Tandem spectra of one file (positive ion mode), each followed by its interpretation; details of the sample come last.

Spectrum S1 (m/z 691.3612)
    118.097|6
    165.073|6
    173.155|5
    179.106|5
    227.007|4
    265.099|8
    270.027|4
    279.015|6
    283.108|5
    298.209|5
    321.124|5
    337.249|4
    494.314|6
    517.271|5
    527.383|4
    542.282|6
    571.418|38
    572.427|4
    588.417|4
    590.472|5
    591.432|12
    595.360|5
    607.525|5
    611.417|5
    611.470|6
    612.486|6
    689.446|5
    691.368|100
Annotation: Fragments with one fitting formula: 118.097 C4H12N3O+. Elutes at 450 s.

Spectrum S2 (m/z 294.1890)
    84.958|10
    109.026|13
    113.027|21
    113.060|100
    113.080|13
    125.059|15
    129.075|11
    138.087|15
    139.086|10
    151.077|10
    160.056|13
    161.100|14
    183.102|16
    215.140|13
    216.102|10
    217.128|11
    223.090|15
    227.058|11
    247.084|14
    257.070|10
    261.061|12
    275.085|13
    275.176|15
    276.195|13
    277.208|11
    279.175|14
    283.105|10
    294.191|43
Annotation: Candidate ion formulas, none certain: C13H28NO6+, score 0.20. Elutes at 214 s.

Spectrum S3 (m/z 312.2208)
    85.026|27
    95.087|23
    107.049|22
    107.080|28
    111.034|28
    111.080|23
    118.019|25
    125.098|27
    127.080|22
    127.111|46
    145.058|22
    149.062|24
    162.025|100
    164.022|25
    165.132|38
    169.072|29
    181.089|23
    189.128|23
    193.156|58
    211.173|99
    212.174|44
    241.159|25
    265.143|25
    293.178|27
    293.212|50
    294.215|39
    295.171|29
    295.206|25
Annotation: Ion formula probably C18H31O4+. What was isolated is the M+1 isotope of that ion. Elutes at 224 s.

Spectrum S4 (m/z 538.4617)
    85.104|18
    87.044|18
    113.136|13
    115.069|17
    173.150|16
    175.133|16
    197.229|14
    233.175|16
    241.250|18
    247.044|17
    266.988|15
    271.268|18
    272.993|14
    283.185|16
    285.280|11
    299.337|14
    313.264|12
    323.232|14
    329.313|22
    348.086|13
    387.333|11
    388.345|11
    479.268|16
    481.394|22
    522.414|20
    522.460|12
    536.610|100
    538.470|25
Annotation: Fragments with one fitting formula: 87.044 C4H7O2+. Elutes at 486 s.

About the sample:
Organism or sample type: Homo sapiens
MS platform: maXis
Clinical group: healthy
Time: Week 3
Method: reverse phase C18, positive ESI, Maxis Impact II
Material: skin swab, armpit
Title: Lululemon clothes study
MassIVE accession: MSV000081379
